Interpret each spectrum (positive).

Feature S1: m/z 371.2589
++ (5-20%):
355.2609, 253.1965 [C19H25+ (C5H10O3 lost)], 245.1535 [C16H21O2+ (C8H14O lost)], 237.1662 [C18H21+ (C6H14O3 lost)], 225.1645 [C17H21+ (C7H14O3 lost)], 213.1642 [C16H21+ (C8H14O3 lost)], 209.1308, 199.1480 [C15H19+ (C9H16O3 lost)], 197.1319, 185.1339 [C14H17+ (C10H18O3 lost)], 173.1340 [C13H17+ (C11H18O3 lost)], 161.1325 [C12H17+], 157.1006, 135.1177 [C10H15+], 133.1010 [C10H13+], 119.0875, 107.0865 [C8H11+], 105.0711 [C8H9+]
+++ (20-50%):
335.2362, 259.1722 [C17H23O2+ (C7H12O lost)], 255.1734, 252.1889 [C19H24+•], 211.1500 [C16H19+ (C8H16O3 lost)], 159.1190, 147.1184 [C11H15+], 145.1024 [C11H13+]
++++ (50-100%):
371.2587 [precursor], 353.2484 [C24H33O2+ (H2O lost)]
ID: Ion C24H35O3+, likely [M+H-2H2O]+ of C24H38O5; structure open. Class: Steroids and steroid derivatives. Confidence 0.82. Elutes at 4.5 min.
Chance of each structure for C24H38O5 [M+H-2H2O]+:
- 11% 3beta,7alpha,12alpha-Trihydroxychol-5-en-24-oic Acid, CC(CCC(=O)O)C1CCC2C3C(O)C=C4CC(O)CCC4(C)C3CC(O)C12C
- 89% none of these

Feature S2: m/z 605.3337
++ (5-20%):
481.2545 [C31H33N2O3+ (C3H12N2O3 lost)], 480.2517 [C27H34N3O5+ (C7H11NO lost)], 427.1742
+++ (20-50%):
605.3336 [precursor], 358.1850
++++ (50-100%):
357.1819 [C20H25N2O4+]
ID: Ion C34H45N4O6+, likely [M+H]+ of C34H44N4O6; structure open. Class: Tetrapyrroles and derivatives. Confidence 0.77. Elutes at 4.4 min.
Chance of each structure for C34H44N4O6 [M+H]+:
- 14% C=CC1=C(C)C(Cc2[nH]c(CC3N=C(CC4NC(=O)C(C)C4=CC)C(C)=C3CCC(=O)O)c(CCC(=O)OC)c2C)NC1=O
- 86% none of these

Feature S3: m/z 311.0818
+ (0-5%):
141.0544, 127.0514 [C5H7N2O2+ (C7H8N2O2S lost)]
++ (5-20%):
311.0819 [precursor], 245.1043 [C12H13N4O2+ (H2O2S lost)], 230.0804, 218.0237 [C6H8N3O4S+ (piece *S(=O)(=O)Nc1cc(OC)nc(OC)n1)], 173.0595, 157.0810, 155.0693, 154.0617 [C6H8N3O2+ (piece *Nc1cc(OC)nc(OC)n1)]
+++ (20-50%):
156.0121 [C6H6NO2S+ (piece *S(=O)(=O)c1ccc(N)cc1)], 108.0453 [C6H6NO+], 92.0507 [C6H6N+ (piece *c1ccc(N)cc1)]
++++ (50-100%):
156.0776 [C6H10N3O2+ (piece *Nc1cc(OC)nc(OC)n1)]
ID: Likely Sulfadimethoxine, COc1cc(NS(=O)(=O)c2ccc(N)cc2)nc(OC)n1 (C12H14N4O4S, [M+H]+). Class: Benzene and substituted derivatives. Confidence 0.79. Elutes at 3.8 min.
Chance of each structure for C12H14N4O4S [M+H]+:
- 79% Sulfadimethoxine, COc1cc(NS(=O)(=O)c2ccc(N)cc2)nc(OC)n1
- 9% sulphamoprine, COc1cc(OC)nc(NS(=O)(=O)c2ccc(N)cc2)n1
- 5% Sulfadoxine, COc1ncnc(NS(=O)(=O)c2ccc(N)cc2)c1OC
- 7% none of these

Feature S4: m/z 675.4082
+ (0-5%):
386.2119, 335.2452, 303.1391 [C21H19O2+]
++ (5-20%):
675.4133 [precursor], 478.2504, 447.2548, 445.2489 [C23H33N4O5+], 402.2385, 360.2333 [C25H30NO+], 349.1438, 348.1948 [C18H26N3O4+], 335.1802 [C26H23+], 316.1844, 298.1794, 263.1444 [C19H19O+], 255.1735, 235.1089 [C12H15N2O3+], 230.1578, 215.1395 [C10H19N2O3+], 214.1646, 207.1107 [C6H15N4O4+], 185.0976 [C13H13O+], 120.0823 [C8H10N+], 86.0989, 70.0686
+++ (20-50%):
213.1603 [C11H21N2O2+]
++++ (50-100%):
229.1554 [C11H21N2O3+], 185.1657 [C10H21N2O+]
ID: Tentative composition C34H55N6O8+. A better scan would help confirm this. Confidence 0.76. Elutes at 3.9 min.

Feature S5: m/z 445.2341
++ (5-20%):
445.2338 [precursor], 268.1745, 251.1481, 179.0716 [C10H11O3+], 138.0641, 72.0821 [C4H10N+]
++++ (50-100%):
267.1708 [C14H23N2O3+ (C10H10O3 lost)], 250.1445 [C14H20NO3+ (C10H13NO3 lost)], 137.0605 [C8H9O2+]
ID: [M+H]+ of C24H32N2O6; best candidate, uncertain: JBIR-94, COc1cc(CCC(=O)NCCCCNC(=O)CCc2ccc(O)c(OC)c2)ccc1O. Class: Phenols. Confidence 0.69. Elutes at 3.7 min.
Chance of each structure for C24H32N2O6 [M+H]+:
- 69% JBIR-94, COc1cc(CCC(=O)NCCCCNC(=O)CCc2ccc(O)c(OC)c2)ccc1O
- 31% none of these

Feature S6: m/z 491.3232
++ (5-20%):
395.2406, 315.0896, 294.2124, 278.2507 [C18H32NO+], 261.1596 [C15H21N2O2+], 249.1465 [C10H21N2O5+], 247.2083 [C17H27O+], 233.1636, 229.1974 [C17H25+], 186.1717, 159.1149, 146.0612 [C9H8NO+], 144.1042, 135.1219, 133.1005, 132.1057, 121.1032, 109.1023 [C8H13+], 107.0847, 93.0723, 86.0988
+++ (20-50%):
275.2028 [C18H27O2+], 213.1600 [C11H21N2O2+], 85.0281 [C4H5O2+]
++++ (50-100%):
293.2120 [C18H29O3+ (C8H14N4O2 lost)], 279.1712 [C15H23N2O3+], 185.1655 [C10H21N2O+], 120.0816 [C8H10N+]
ID: Tentative composition C26H43N4O5+. Confidence 0.54. Elutes at 4.0 min.

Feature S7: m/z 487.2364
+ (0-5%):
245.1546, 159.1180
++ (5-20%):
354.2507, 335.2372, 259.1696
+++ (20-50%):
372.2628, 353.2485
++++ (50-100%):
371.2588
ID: Ion C24H39O8S+, likely [M+H]+ of C24H38O8S; structure open. Elutes at 4.5 min.

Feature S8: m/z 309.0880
+ (0-5%):
221.0720 [C14H9N2O+ (C3H4O3 lost)]
++ (5-20%):
264.0849, 235.0847, 234.0772, 217.0779 [C15H9N2+ (C2H4O4 lost)], 207.0915, 205.0774 [C14H9N2+ (C3H4O4 lost)]
+++ (20-50%):
206.0837
++++ (50-100%):
263.0825 [C16H11N2O2+ (CH2O2 lost)]
ID: Likely Flazin, O=C(O)c1cc2c([nH]c3ccccc32)c(-c2ccc(CO)o2)n1 (C17H12N2O4, [M+H]+). Class: Harmala alkaloids. Confidence 0.81. Elutes at 4.1 min.
Chance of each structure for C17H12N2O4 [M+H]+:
- 81% Flazin, O=C(O)c1cc2c([nH]c3ccccc32)c(-c2ccc(CO)o2)n1
- 19% none of these

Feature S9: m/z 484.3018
+ (0-5%):
481.1578, 467.2839, 441.3122, 440.3056, 422.2999, 231.1329, 212.1393 [C10H18N3O2+], 193.1264, 177.1635, 120.0799, 111.0775, 95.0612 [C5H7N2+]
++ (5-20%):
482.2773, 466.2913 [C24H40N3O6+ (H2O lost)], 439.3013, 420.2883 [C23H38N3O4+ (CH2O2 + H2O lost)], 293.2115, 233.1647 [C14H21N2O+]
+++ (20-50%):
438.2995 [C23H40N3O5+ (CH2O2 lost)], 156.0770 [C6H10N3O2+], 110.0723 [C5H8N3+]
++++ (50-100%):
484.3023 [precursor]
ID: Tentative composition C24H42N3O7+. A better scan would help confirm this. Confidence 0.69. Elutes at 3.8 min.

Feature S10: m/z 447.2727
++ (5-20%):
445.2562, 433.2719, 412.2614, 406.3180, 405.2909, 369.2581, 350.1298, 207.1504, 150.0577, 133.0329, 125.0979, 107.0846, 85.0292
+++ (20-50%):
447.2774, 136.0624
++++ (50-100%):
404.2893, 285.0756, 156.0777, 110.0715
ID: Tentative composition C24H40NaO6+. A better scan would help confirm this. Much of the strong signal is not assigned to this ion. Elutes at 4.2 min.

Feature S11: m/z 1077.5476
++ (5-20%):
615.3959, 597.3774, 571.3990, 458.3723, 441.3615, 423.3620 [C30H47O+], 409.3518, 381.3122, 259.0846, 245.1905 [C17H25O+], 219.1752 [C15H23O+], 207.1749 [C14H23O+], 205.1602 [C14H21O+], 201.1646 [C15H21+], 193.1607 [C13H21O+], 177.1653 [C13H21+], 163.0601 [C6H11O5+], 159.0273, 149.1340 [C11H17+], 145.0512 [C6H9O4+], 133.0497 [C5H9O4+], 127.0383
+++ (20-50%):
457.3694 [C30H49O3+], 440.3605, 422.3507, 141.0197 [C6H5O4+]
++++ (50-100%):
439.3577 [C30H47O2+], 421.3477 [C30H45O+]
ID: Tentatively CC1(C)CC2C3=CCC4C5(C)CCC(OC6OC(C(=O)O)C(O)C(O)C6OC6OC(CO)C(O)C(O)C6O)C(C)(CO)C5CCC4(C)C3(C)CCC2(C)C(OC2OCC(O)C(OC3OCC(O)C(O)C3O)C2O)C1O or a related isomer (C52H84O23, [M+H]+). Confidence 0.52. Elutes at 4.1 min.

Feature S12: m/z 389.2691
++ (5-20%):
197.1361, 185.1315
+++ (20-50%):
371.2563, 354.2522, 335.2357, 293.2303, 271.2054 [C19H27O+ (C5H10O3 lost)], 270.1976 [C19H26O+•], 255.2106 [C19H27+ (C5H10O4 lost)], 253.1963 [C19H25+ (C5H12O4 lost)], 252.1885 [C19H24+•], 211.1484 [C16H19+ (C8H18O4 lost)], 201.1652 [C15H21+ (C9H16O4 lost)], 199.1490 [C15H19+ (C9H18O4 lost)], 179.1078 [C11H15O2+], 173.1327 [C13H17+], 161.1339 [C12H17+], 159.1180 [C12H15+], 157.1024 [C12H13+], 147.1175 [C11H15+], 145.1029 [C11H13+], 135.1180 [C10H15+], 133.1014 [C10H13+], 121.1027 [C9H13+], 119.0865 [C9H11+], 105.0712 [C8H9+], 95.0861 [C7H11+]
++++ (50-100%):
353.2496 [C24H33O2+ (2 H2O lost)]
ID: Likely CC(CCC(=O)O)C1CCC2C3C(O)C(O)C4CC(O)CCC4(C)C3CC(O)C12C or a close isomer (C24H40O6, [M+H-2H2O]+). Class: Steroids and steroid derivatives. Confidence 0.78. Elutes at 4.2 min.
Chance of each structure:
- 11% 3beta,7alpha,12alpha-Trihydroxychol-5-en-24-oic Acid, CC(CCC(=O)O)C1CCC2C3C(O)C=C4CC(O)CCC4(C)C3CC(O)C12C as [M+H-H2O]+
- 5% CC(CCC(=O)O)C1CCC2C3C(O)C(O)C4CC(O)CCC4(C)C3CC(O)C12C as [M+H-2H2O]+
- 4% CC(CCC(=O)O)C1CCC2C3C(=O)C(O)C4CC(O)CCC4(C)C3CCC12C as [M+H-H2O]+
- 80% none of these

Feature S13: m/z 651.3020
++ (5-20%):
651.3022 [precursor], 511.2289 [C31H31N2O5+ (C3H12N2O4 lost)], 500.2779 [C27H38N3O6+ (C7H5NO3 lost)], 480.2114 [C23H32N2O9+•], 387.1915, 385.1384 [C15H21N4O8+], 372.1727 [C23H22N3O2+], 370.1499, 359.1961, 341.1856, 340.1407 [C16H22NO7+], 313.1215 [C17H17N2O4+], 309.1222 [C13H17N4O5+], 307.1672 [C16H23N2O4+], 282.1365 [C14H20NO5+], 264.1255 [C14H18NO4+], 174.0552 [C10H8NO2+]
+++ (20-50%):
620.2797, 510.2195 [C31H30N2O5+•], 479.2039 [C23H31N2O9+ (C11H12N2 lost)], 371.1612 [C20H23N2O5+], 369.1440, 338.1251 [C16H20NO7+], 166.0881 [C9H12NO2+]
++++ (50-100%):
619.2759 [C33H39N4O8+ (CH4O lost)], 478.1968 [C23H30N2O9+•], 339.1342 [C19H19N2O4+], 337.1190 [C19H17N2O4+]
ID: Ion C34H43N4O9+, likely [M+H]+ of C34H42N4O9; structure open. Class: Tetrapyrroles and derivatives. Confidence 0.87. Elutes at 3.8 min.
Chance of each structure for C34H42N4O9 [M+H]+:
- 17% COC(=O)C1C(=O)c2c([nH]c(CC3NC(=O)C(C)=C3CCO)c2C)C1c1[nH]c(CC2NC(=O)C(CCO)=C2C)c(C)c1CCC(=O)O (in silico)
- 83% none of these

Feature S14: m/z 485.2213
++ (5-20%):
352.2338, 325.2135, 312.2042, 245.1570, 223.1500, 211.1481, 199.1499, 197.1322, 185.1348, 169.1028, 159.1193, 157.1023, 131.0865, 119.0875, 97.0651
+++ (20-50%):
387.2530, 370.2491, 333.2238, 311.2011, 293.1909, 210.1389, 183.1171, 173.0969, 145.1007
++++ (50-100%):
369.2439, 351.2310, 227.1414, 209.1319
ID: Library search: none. Formula: undetermined. Fragments with one fitting formula: 169.1028 C13H13+, 157.1023 C12H13+, 131.0865 C10H11+. Elutes at 4.3 min.

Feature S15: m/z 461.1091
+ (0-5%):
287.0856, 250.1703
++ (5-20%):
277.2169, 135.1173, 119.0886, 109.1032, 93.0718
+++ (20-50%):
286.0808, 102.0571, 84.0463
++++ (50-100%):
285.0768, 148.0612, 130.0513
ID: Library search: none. Formula: undetermined. Mass differences fit C6H8O6 to 285.0768. Fragments with one fitting formula: 135.1173 C10H15+, 130.0513 C5H8NO3+. Elutes at 4.3 min.

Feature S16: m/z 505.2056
+ (0-5%):
503.2956, 218.1543, 147.1177 [C11H15+], 145.1021 [C11H13+]
++ (5-20%):
505.2033 [precursor], 463.2422, 373.2728, 356.2662, 330.1762, 203.1799 [C15H23+], 201.1621, 199.0234 [C6H8NaO6+], 131.0878
++++ (50-100%):
355.2637, 329.1731 [C18H26NaO4+ (C6H8O6 lost)]
ID: Ion C24H34NaO10+, likely [M+Na]+ of C24H34O10; structure open. Confidence 0.76. Elutes at 4.5 min.

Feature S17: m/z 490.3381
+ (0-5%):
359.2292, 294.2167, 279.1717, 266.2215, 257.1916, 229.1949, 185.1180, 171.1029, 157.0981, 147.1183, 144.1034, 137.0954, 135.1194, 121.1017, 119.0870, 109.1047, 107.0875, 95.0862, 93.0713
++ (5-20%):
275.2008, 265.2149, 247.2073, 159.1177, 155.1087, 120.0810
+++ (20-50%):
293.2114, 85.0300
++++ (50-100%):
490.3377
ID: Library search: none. Formula: undetermined. Fragments with one fitting formula: 159.1177 C12H15+, 147.1183 C11H15+, 144.1034 C7H14NO2+, 121.1017 C9H13+, 120.0810 C8H10N+, 119.0870 C9H11+, 95.0862 C7H11+, 93.0713 C7H9+. Elutes at 4.1 min.

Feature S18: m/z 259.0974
++ (5-20%):
245.0813 [C14H13O4+ (CH2 lost)], 244.0738 [C14H12O4+•], 230.0568, 217.0874 [C13H13O3+ (C2H2O lost)], 217.0527, 201.0525, 189.0551 [C11H9O3+ (C4H6O lost)], 187.0356, 177.0574, 160.0535, 95.0875
+++ (20-50%):
259.0959 [precursor], 227.0696, 213.0537, 205.0497 [C11H9O4+ (C4H6 lost)]
++++ (50-100%):
229.0509 [C13H9O4+ (C2H6 lost)]
ID: Ion C15H15O4+, likely [M+H]+ of C15H14O4; structure open. Confidence 0.89. Elutes at 4.0 min.
Chance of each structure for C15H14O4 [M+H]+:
- 24% Xanthoxyletin, COc1c2c(cc3oc(=O)ccc13)OC(C)(C)C=C2
- 7% 5-Methoxyseselin, COc1cc2c(c3oc(=O)ccc13)C=CC(C)(C)O2
- 69% none of these

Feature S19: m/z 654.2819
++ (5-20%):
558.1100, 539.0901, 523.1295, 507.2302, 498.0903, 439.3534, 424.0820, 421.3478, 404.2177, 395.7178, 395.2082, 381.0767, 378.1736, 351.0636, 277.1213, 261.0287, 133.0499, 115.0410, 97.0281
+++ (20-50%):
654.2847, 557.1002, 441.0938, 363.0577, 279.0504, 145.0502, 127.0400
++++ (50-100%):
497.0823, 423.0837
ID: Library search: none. Formula: undetermined. Fragments with one fitting formula: 127.0400 C6H7O3+. Elutes at 3.9 min.

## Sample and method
Species: Mus musculus
Acquired on: maXis
Time: day 11
Sex: male
Extract: 50% methanol
Treatment: Salmonella infection
Material: feces
Method: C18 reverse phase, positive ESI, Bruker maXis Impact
Health: unhealthy (Salmonella infected)
Data set: SEED - Mouse Fecal Samples
